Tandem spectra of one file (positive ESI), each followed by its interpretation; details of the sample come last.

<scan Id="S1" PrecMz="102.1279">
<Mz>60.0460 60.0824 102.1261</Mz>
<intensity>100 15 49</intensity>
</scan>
Ion formula probably C6H16N+. Retention time: 5 s.

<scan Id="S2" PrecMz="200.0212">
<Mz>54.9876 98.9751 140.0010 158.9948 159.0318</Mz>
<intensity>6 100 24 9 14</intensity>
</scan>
Likely calcium adduct ion: CaC6H10NO4+. Estimated probability 0.80. Retention time: 6 s.

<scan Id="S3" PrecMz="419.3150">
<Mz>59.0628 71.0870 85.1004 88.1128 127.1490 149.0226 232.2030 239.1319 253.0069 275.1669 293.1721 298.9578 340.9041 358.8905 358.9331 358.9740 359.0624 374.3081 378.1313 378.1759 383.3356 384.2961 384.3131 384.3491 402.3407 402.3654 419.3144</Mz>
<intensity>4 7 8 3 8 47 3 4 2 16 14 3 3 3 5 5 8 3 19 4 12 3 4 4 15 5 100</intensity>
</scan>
Likely formula C26H42O4 ([M+H]+, ion C26H43O4+). Retention time: 7 s.

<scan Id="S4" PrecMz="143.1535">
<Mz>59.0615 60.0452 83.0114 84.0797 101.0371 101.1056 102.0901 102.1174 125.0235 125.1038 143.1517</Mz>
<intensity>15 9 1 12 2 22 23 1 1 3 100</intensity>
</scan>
Mass differences fit C3H6 to 101.1056, C3H9N to 84.0797. Small ions: 84.0797 C5H10N+. Retention time: 8 s.

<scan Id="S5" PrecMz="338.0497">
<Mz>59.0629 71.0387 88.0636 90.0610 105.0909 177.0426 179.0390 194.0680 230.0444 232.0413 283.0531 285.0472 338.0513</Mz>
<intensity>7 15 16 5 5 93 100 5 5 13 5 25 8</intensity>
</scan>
Likely inorganic or metal-containing ion. A better scan would help confirm this. Estimated probability 0.77. Retention time: 22 s.

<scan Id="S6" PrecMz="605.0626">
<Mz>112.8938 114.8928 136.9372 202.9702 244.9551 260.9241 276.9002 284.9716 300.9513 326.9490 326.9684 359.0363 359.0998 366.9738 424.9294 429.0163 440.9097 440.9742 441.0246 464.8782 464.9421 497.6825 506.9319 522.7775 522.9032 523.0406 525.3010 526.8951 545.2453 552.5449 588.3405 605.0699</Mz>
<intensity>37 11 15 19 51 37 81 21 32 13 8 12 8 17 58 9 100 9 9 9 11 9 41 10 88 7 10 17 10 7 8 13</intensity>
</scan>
Likely inorganic or metal-containing ion. Estimated probability 0.80. Retention time: 22 s.

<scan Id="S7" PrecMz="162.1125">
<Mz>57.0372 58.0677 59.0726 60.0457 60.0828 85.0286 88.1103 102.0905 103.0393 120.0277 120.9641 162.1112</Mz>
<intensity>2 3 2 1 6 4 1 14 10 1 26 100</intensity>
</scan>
The ion is C7H16NO3+. Retention time: 23 s.

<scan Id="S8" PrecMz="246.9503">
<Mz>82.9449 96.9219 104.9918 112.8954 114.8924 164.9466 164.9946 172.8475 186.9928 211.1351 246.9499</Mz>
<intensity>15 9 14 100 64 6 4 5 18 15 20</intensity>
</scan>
Likely inorganic or metal-containing ion. Estimated probability 0.80. Retention time: 23 s.

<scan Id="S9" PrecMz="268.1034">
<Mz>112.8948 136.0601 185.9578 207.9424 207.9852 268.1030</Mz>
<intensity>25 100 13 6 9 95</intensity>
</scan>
[M+H]+ of C10H13N5O4, probably Adenosine, Nc1ncnc2c1ncn2C1OC(CO)C(O)C1O. Class: Purine nucleosides. Estimated probability 0.74. Retention time: 24 s.
Peaks:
  136.0601 = C4H10NO4+ loss of C6H4N4
  268.1030 = precursor
Chance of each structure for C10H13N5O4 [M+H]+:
  Adenosine, Nc1ncnc2c1ncn2C1OC(CO)C(O)C1O 0.74
  not listed 0.26

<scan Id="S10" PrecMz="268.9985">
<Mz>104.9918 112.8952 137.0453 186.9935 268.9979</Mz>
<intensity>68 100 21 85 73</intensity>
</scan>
Likely salt cluster ion: C6H9O6Na4+. A better scan would help confirm this. Estimated probability 0.95. Retention time: 24 s.

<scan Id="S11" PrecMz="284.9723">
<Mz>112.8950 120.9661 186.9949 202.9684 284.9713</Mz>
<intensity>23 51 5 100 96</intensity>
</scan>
Likely inorganic or metal-containing ion. Estimated probability 0.80. Retention time: 24 s.

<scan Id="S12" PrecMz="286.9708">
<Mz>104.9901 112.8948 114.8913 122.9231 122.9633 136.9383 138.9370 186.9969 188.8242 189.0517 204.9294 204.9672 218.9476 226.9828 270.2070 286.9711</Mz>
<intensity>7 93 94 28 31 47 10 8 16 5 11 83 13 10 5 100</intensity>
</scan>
Likely inorganic or metal-containing ion. Estimated probability 0.80. Retention time: 24 s.

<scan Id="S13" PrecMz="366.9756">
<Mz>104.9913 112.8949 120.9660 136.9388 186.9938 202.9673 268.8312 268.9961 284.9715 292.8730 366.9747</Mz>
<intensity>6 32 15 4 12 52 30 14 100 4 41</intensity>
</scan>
Likely inorganic or metal-containing ion. Estimated probability 0.80. Retention time: 24 s.

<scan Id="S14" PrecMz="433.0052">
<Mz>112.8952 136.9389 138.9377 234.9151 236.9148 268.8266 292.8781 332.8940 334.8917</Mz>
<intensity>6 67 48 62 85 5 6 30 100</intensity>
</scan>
Likely inorganic or metal-containing ion. Estimated probability 0.80. Retention time: 24 s.

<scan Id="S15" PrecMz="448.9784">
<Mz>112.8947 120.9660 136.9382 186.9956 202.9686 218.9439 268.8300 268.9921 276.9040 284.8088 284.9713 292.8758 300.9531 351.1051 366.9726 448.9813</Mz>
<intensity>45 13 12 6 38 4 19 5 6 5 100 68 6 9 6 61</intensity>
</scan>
Likely inorganic or metal-containing ion. Estimated probability 0.80. Retention time: 24 s.

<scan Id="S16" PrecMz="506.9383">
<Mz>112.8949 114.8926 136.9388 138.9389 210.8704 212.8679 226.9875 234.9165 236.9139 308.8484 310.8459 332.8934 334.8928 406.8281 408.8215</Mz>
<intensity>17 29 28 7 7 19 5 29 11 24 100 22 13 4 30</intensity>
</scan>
Likely inorganic or metal-containing ion. Estimated probability 0.80. Retention time: 25 s.

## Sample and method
Organism or sample type: Mus musculus
This injection: strain: C57BL/6; time: 24 weeks of age; material: sciatic nerve; treatment: high-fat diet
Study: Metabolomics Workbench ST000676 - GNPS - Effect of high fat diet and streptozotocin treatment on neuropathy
